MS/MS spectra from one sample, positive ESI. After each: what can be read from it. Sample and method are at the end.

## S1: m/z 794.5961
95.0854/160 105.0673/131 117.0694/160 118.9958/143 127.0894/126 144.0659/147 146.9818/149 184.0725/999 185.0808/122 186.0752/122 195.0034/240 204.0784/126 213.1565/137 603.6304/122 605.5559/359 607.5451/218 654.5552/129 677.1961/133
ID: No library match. No confident formula. Small ions: 117.0694 C9H9+, 95.0854 C7H11+. RT 8.2 min.

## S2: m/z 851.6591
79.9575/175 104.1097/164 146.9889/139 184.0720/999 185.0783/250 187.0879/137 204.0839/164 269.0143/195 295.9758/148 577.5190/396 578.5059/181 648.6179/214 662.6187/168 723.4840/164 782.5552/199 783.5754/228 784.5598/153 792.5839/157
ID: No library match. No confident formula. Neutral losses: C3H9N to 792.5839. RT 8.8 min.

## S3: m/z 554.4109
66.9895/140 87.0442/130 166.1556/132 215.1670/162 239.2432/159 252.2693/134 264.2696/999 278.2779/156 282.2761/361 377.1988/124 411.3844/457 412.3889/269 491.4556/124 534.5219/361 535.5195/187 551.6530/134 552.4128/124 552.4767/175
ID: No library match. No confident formula. Small ions: 87.0442 C4H7O2+. RT 9.4 min.

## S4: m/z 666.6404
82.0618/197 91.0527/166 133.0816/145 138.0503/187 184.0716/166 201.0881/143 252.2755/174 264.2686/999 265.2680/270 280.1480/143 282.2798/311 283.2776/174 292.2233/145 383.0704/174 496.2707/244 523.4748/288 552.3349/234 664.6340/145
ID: Best ion formula, uncertain: C42H84NO4+. RT 9.4 min.

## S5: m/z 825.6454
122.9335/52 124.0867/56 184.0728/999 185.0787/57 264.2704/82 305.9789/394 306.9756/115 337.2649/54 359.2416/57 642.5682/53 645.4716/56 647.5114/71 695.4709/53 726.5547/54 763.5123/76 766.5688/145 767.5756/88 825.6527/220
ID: Best ion formula, uncertain: C47H90N2O7P+. Confidence 0.74. RT 9.8 min.
Peak formulas, by exact mass: 726.5547 C45H77NO4P+ (C2H13NO3 lost); 766.5688 C44H81NO7P+ (C3H9N lost); 825.6527 precursor

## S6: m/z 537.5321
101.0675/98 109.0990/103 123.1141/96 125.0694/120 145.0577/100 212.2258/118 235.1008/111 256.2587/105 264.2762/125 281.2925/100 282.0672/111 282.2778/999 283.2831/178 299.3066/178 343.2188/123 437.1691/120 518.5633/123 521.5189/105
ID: Best ion formula, uncertain: C34H69N2O2+. A better scan would help confirm this. Confidence 0.74. RT 12.3 min.
Peak formulas, by exact mass: 125.0694 C6H9N2O+; 281.2925 C18H37N2+; 282.2778 C18H36NO+; 299.3066 C18H39N2O+
Chance of each structure for C34H68N2O2 [M+H]+: N-[2-(hexadecanoylamino)ethyl]hexadecanamide, CCCCCCCCCCCCCCCC(=O)NCCNC(=O)CCCCCCCCCCCCCCC: 24%; other: 76%

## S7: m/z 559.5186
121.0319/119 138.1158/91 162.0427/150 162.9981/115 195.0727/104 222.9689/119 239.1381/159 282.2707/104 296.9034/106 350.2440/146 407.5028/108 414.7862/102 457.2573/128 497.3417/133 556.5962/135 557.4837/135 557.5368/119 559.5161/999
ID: Best ion formula, uncertain: C34H68N2NaO2+. Another ion of the same compound would help confirm this. RT 13.1 min.

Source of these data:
Species named by the depositors: Homo sapiens
Acquired on: maXis
Preparation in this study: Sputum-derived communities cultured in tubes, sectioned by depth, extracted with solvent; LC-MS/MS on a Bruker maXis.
Material: sputum culture section
Dataset: 3D WinCF Tubes
Keywords: cystic fibrosis
